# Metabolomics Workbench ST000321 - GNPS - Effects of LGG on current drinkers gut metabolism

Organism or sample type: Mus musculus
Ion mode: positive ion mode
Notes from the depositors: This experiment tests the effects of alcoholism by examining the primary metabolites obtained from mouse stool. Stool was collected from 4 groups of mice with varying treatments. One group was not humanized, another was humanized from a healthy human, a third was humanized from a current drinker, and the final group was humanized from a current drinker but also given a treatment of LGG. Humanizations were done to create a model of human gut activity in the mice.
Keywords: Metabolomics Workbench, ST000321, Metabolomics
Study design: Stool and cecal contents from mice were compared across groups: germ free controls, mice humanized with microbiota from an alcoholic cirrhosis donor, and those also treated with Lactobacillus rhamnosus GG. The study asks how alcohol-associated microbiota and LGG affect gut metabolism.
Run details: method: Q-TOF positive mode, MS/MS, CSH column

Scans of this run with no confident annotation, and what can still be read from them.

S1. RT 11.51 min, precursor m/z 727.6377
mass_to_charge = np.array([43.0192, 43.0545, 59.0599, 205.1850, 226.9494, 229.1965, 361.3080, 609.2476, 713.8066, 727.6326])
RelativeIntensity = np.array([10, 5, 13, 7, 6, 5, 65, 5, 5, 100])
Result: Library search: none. No formula scored well. Small ions: 59.0599 C2H7N2+, 43.0545 C3H7+.

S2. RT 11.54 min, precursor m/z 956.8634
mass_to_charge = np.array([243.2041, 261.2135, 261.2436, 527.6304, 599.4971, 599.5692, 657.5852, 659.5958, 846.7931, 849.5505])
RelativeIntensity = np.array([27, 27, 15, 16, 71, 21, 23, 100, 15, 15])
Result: Best ion formula, uncertain: C61H114NO6+. This scan alone may not settle the call.

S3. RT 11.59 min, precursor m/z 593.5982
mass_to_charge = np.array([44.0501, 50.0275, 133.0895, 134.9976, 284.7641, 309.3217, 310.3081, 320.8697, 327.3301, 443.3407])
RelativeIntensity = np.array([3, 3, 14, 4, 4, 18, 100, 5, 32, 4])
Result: The ion is C38H77N2O2+. This scan alone may not settle the call.

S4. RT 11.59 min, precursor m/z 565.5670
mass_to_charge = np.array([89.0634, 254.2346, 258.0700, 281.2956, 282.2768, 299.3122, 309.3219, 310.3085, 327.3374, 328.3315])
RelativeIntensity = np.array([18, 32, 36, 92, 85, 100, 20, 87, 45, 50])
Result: The ion is C36H73N2O2+. This scan alone may not settle the call.

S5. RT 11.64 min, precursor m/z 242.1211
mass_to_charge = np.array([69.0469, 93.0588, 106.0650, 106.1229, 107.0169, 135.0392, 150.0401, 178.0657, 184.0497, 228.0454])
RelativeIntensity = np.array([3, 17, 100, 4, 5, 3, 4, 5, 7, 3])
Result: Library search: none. Ranked ion formulas (unconfirmed): C12H20NO2S+, score 0.18. Small ions: 106.0650 C7H8N+.

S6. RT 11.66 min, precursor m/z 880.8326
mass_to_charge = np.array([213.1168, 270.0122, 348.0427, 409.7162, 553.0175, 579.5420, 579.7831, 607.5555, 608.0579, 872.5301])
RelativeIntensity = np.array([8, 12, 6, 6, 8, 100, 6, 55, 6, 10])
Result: Best ion formula, uncertain: C55H110NO6+.

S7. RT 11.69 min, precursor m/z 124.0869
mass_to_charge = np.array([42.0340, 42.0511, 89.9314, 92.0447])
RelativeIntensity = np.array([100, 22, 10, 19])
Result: Best ion formula, uncertain: C6H10N3+. (p = 0.51).
Annotated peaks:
  m/z 42.0340 C2H4N+ (loss of C4H6N2)

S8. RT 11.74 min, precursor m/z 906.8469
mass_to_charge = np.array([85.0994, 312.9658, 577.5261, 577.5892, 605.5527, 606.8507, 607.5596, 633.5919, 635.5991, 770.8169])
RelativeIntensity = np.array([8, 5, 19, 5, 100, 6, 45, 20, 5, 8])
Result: Best ion formula, uncertain: C57H112NO6+. This scan alone may not settle the call.

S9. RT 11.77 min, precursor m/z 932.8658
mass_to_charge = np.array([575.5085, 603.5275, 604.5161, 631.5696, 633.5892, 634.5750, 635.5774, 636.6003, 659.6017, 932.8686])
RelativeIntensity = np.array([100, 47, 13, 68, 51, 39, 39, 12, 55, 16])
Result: The ion is C59H114NO6+.

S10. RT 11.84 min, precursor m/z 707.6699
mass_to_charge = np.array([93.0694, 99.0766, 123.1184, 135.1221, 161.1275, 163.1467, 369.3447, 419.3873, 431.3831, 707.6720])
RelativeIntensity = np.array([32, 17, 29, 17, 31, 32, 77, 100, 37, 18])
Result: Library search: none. No formula scored well. Small ions: 161.1275 C7H17N2O2+, 93.0694 C7H9+.

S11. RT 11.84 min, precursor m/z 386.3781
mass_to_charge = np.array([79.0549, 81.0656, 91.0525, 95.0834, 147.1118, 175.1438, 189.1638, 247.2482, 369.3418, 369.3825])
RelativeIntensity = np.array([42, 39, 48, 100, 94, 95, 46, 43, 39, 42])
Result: Best ion formula, uncertain: C27H48N+. This scan alone may not settle the call. Some main peaks are unassigned, so the spectrum may be mixed.

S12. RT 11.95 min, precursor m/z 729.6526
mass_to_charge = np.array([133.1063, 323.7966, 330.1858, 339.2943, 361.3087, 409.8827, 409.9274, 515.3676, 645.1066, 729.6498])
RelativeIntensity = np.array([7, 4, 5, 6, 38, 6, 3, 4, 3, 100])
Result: Probably CE 22:1, C49H86O2, as [M+Na]+. This ion alone may not settle the call. (p = 0.73).
Annotated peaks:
  m/z 361.3087 C24H41O2+
  m/z 729.6498 C49H86NaO2+ (precursor)

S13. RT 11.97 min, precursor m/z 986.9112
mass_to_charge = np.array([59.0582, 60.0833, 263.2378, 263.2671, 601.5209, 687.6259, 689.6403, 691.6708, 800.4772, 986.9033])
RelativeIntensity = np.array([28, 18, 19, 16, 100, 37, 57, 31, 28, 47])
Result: Best ion formula, uncertain: C63H120NO6+.

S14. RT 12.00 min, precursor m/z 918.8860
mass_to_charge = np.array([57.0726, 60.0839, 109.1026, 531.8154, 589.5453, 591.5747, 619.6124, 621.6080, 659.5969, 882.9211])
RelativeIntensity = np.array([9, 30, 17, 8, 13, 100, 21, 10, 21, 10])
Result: Best ion formula, uncertain: C59H116NO5+.

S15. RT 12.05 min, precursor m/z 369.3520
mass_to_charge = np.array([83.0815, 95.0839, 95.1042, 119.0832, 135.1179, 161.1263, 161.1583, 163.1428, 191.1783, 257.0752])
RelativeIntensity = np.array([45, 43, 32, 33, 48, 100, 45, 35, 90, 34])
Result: The ion is C27H45+. This scan alone may not settle the call. Some main peaks are unassigned, so the spectrum may be mixed.
